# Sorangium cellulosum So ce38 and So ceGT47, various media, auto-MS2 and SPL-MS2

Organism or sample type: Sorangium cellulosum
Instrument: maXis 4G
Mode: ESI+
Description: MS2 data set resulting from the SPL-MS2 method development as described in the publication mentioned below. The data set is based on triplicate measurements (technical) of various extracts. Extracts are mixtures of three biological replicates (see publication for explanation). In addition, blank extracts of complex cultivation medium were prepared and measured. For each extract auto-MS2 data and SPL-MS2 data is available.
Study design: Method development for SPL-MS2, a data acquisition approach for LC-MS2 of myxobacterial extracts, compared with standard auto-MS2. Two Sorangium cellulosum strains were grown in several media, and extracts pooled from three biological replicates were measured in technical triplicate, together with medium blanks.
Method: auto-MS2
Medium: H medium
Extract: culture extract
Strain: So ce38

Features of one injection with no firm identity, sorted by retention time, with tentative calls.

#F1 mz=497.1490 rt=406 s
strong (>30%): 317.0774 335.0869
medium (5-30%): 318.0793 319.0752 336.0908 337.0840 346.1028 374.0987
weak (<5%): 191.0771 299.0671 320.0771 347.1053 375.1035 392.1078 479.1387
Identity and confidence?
Tentative formulas, best first: C20H25N4O11+ 0.11.

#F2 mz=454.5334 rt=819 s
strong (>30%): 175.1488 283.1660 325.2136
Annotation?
Ion formula probably C31H68N+.

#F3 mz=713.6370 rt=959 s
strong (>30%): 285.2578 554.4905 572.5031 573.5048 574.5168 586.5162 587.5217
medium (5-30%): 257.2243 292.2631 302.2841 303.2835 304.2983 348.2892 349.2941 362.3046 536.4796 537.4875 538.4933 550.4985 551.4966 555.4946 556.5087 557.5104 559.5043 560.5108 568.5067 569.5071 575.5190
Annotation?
Tentative formulas, best first: C42H85N2O6+ 0.16.

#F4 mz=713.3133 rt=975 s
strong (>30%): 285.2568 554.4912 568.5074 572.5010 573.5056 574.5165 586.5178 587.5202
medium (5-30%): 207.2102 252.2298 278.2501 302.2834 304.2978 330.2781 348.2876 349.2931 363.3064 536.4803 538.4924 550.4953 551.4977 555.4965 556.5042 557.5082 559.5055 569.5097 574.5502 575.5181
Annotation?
Ion formula probably C40H49N4O4S2+. Much of the strong signal is not assigned to this ion.

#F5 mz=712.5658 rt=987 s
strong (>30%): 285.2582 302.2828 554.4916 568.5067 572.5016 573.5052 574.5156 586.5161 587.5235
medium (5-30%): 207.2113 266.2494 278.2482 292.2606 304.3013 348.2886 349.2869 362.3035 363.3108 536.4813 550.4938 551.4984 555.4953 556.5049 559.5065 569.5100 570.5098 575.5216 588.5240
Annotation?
Tentative formulas, best first: C41H78NO8+ 0.15; C48H74NO3+ 0.12.

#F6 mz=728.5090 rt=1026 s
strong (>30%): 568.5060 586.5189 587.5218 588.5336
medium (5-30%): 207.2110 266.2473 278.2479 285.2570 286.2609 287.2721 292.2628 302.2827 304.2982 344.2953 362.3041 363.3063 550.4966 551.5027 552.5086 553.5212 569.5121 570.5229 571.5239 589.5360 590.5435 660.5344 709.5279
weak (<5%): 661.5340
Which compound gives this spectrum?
Tentative formulas, best first: C43H70NO8+ 0.32.
